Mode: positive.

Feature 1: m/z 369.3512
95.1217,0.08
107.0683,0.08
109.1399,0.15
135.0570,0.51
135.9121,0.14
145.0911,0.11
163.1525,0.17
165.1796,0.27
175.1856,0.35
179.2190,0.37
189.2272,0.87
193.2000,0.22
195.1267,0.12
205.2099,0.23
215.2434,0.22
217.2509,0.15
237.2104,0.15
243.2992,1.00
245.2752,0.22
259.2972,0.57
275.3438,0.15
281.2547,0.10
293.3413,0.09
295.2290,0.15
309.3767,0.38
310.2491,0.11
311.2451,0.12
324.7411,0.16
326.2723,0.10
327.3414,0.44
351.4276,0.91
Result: The ion is C27H45+. A better scan would help confirm this. Much of the strong signal is not assigned to this ion. Retention time: 4599 s.

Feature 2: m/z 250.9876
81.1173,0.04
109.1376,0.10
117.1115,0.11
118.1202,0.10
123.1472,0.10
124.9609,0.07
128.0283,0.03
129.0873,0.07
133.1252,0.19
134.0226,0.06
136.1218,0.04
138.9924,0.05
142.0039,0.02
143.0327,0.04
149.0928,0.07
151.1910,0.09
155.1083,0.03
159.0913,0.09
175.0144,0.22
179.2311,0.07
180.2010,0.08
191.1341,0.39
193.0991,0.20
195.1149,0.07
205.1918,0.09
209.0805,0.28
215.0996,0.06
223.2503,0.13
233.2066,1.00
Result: Reads as inorganic or metal-containing ion. A better scan would help confirm this. Retention time: 4569 s.

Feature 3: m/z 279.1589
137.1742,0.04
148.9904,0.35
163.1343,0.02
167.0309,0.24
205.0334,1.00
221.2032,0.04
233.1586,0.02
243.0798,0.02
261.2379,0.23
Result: The ion is C16H23O4+. A better scan would help confirm this. Much of the strong signal is not assigned to this ion. Retention time: 4594 s.

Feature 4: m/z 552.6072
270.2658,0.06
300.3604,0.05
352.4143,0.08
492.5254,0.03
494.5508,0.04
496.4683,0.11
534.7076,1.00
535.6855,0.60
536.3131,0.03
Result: Reads as inorganic or metal-containing ion. Retention time: 4568 s.

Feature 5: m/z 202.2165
109.0099,0.11
132.1218,0.02
141.1462,0.07
142.1581,1.00 C9H20N+ (C3H8O lost)
159.9880,0.07
161.0158,0.03
166.0885,0.11
185.1670,0.52
186.0379,0.14
Result: Ion C12H28NO+, likely [M+H]+ of C12H27NO; structure open. Retention time: 4593 s.

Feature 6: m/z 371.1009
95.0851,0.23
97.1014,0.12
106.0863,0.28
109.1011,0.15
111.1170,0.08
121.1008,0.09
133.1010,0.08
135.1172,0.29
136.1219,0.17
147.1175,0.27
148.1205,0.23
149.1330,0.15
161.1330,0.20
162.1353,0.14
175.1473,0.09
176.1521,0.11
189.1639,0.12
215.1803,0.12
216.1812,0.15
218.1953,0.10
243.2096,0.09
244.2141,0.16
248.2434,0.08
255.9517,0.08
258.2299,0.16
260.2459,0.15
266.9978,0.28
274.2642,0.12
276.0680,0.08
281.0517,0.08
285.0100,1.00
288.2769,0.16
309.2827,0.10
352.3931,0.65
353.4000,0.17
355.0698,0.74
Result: Small ions: 161.1330 C12H17+, 149.1330 C11H17+, 147.1175 C11H15+, 135.1172 C10H15+, 133.1010 C10H13+, 121.1008 C9H13+, 111.1170 C8H15+, 109.1011 C8H13+, 106.0863 C4H12NO2+, 97.1014 C7H13+, 95.0851 C7H11+. Retention time: 4560 s.

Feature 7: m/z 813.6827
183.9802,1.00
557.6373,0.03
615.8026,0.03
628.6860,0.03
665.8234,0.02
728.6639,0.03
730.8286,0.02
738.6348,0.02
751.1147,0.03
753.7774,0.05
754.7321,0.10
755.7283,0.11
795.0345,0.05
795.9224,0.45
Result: Best ion formula, uncertain: C47H94N2O6P+. A better scan would help confirm this. Retention time: 4608 s.

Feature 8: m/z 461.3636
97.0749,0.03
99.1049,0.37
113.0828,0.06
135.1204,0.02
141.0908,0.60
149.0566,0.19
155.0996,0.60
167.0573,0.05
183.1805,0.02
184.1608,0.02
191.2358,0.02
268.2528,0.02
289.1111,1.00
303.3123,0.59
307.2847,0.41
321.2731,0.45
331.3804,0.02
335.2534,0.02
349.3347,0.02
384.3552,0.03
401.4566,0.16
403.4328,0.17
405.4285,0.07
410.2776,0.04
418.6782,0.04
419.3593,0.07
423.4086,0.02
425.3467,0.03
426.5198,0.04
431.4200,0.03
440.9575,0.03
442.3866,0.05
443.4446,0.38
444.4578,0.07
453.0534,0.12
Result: Best ion formula, uncertain: C29H49O4+. A better scan would help confirm this. Much of the strong signal is not assigned to this ion. Retention time: 4570 s.

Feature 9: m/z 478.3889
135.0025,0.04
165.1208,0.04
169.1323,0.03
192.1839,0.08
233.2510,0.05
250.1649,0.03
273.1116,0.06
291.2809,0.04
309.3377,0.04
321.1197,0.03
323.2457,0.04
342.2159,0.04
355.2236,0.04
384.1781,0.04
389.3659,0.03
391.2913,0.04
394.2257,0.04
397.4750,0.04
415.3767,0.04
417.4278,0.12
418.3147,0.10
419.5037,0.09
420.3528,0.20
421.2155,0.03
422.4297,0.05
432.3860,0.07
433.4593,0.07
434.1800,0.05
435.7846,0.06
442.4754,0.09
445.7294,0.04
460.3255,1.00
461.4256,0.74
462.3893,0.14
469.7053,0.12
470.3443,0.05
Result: Best ion formula, uncertain: C29H52NO4+. A better scan would help confirm this. Much of the strong signal is not assigned to this ion. Retention time: 4602 s.

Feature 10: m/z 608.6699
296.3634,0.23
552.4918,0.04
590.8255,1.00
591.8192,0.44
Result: Reads as inorganic or metal-containing ion. A better scan would help confirm this. Retention time: 4584 s.

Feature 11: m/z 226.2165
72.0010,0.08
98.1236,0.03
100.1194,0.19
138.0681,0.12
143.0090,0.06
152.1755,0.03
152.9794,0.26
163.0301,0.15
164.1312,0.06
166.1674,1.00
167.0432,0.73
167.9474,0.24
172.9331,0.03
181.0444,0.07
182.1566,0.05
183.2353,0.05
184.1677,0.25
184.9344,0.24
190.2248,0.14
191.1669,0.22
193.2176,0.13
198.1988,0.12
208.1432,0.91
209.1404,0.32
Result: Best ion formula, uncertain: C14H28NO+. A better scan would help confirm this. Much of the strong signal is not assigned to this ion. Retention time: 4613 s.

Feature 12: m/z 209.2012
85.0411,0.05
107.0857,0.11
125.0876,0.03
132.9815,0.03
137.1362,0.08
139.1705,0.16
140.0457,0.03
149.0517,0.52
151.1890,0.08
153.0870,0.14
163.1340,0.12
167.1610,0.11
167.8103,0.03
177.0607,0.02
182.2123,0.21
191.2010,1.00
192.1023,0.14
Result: Best ion formula, uncertain: C13H25N2+. A better scan would help confirm this. Much of the strong signal is not assigned to this ion. Retention time: 4572 s.

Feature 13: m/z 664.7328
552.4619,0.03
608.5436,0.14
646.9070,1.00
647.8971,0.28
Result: Reads as inorganic or metal-containing ion. A better scan would help confirm this. Retention time: 4610 s.

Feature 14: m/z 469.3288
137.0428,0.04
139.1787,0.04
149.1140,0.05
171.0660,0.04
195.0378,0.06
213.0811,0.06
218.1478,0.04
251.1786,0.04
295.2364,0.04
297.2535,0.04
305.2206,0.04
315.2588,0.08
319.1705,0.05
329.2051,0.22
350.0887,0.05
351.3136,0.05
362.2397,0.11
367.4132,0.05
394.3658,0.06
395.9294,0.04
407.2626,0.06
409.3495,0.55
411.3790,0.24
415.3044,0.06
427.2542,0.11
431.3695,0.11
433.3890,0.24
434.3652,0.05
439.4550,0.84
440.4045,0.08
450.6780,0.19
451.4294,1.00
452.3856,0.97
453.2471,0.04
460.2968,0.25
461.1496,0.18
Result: Best ion formula, uncertain: C28H46NaO4+. A better scan would help confirm this. Much of the strong signal is not assigned to this ion. Retention time: 4607 s.

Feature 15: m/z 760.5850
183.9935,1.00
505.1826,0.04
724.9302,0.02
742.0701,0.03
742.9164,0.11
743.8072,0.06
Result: A weak lead: PE 37:1, C42H82NO8P, [M+H]+. Retention time: 4596 s.

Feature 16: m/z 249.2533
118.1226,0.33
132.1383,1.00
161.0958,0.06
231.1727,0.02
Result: Small ions: 132.1383 C7H18NO+, 118.1226 C6H16NO+. Retention time: 4586 s.

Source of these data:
Organism: Homo sapiens
Instrument: LTQ Orbitrap Velos
Study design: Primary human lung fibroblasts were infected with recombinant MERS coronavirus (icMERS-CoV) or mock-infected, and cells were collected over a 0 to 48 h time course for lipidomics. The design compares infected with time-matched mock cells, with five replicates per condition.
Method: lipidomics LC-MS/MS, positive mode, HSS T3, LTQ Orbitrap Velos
Time: 0 h
Material: primary lung fibroblasts
Treatment: mock infection (no virus)
Project: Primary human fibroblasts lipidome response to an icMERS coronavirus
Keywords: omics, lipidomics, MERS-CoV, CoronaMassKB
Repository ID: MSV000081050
